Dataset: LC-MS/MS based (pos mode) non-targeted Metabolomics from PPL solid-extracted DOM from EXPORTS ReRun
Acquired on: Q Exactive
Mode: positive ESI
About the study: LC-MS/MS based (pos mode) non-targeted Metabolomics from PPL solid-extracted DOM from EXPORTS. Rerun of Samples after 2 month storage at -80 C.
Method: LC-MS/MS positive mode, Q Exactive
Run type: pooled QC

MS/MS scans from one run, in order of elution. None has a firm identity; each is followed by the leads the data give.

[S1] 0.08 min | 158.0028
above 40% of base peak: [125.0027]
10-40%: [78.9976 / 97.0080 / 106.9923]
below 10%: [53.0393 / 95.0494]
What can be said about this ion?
No confident match or formula.

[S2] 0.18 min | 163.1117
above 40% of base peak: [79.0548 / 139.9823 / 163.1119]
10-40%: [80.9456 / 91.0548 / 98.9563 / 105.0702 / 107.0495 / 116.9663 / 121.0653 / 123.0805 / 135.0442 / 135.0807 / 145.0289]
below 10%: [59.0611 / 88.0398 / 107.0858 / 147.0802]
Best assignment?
Ion formula probably C11H15O+. This spectrum alone may not be enough to confirm it.

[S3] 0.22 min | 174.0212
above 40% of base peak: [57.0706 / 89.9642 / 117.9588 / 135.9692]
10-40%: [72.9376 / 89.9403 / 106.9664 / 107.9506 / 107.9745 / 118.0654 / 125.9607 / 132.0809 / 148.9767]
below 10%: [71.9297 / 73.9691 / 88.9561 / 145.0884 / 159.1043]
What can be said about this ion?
Likely inorganic or metal-containing ion.

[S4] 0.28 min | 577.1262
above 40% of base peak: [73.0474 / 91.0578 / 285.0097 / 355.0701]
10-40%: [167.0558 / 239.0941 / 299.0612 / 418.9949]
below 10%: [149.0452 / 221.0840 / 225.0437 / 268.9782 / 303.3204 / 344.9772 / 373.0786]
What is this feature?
Likely siloxane background ion.

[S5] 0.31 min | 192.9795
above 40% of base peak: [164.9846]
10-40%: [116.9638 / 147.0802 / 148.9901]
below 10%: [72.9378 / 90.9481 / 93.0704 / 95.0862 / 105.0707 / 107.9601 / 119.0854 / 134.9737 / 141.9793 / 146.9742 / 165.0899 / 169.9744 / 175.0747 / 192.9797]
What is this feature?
Likely inorganic or metal-containing ion.

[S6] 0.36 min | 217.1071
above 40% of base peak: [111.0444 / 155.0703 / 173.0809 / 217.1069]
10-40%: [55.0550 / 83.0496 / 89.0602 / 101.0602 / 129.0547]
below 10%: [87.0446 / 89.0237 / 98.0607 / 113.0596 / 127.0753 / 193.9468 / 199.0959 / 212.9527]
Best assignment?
Tentatively Lactone G (AA-DEG), O=C1CCCCC(=O)OCCOCCO1 or a related isomer (C10H16O5, [M+H]+).
Candidates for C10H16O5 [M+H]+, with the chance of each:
  Lactone G (AA-DEG), O=C1CCCCC(=O)OCCOCCO1 31%
  something else 69%
Assigned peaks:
  m/z 217.1069 C10H17O5+ (precursor)
  m/z 173.0809 C8H13O4+ (loss of C2H4O)
  m/z 155.0703 C8H11O3+ (loss of C2H6O2)
  m/z 129.0547 C6H9O3+ (loss of C4H8O2)
  m/z 127.0753 C7H11O2+ (loss of C3H6O3)
  m/z 113.0596 C6H9O2+
  m/z 111.0444 C6H7O2+
  m/z 101.0602 C5H9O2+
  m/z 89.0602 C4H9O2+
  m/z 89.0237 C3H5O3+
  m/z 87.0446 C4H7O2+
  m/z 83.0496 C5H7O+
  m/z 55.0550 C4H7+

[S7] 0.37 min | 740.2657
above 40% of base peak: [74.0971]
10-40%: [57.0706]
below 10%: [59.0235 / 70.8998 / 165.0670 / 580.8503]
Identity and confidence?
Not annotated.

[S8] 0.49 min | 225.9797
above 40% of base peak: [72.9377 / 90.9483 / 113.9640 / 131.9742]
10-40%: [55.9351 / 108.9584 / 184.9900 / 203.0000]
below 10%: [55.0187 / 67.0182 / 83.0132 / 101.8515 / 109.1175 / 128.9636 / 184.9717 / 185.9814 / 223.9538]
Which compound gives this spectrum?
Likely inorganic or metal-containing ion.
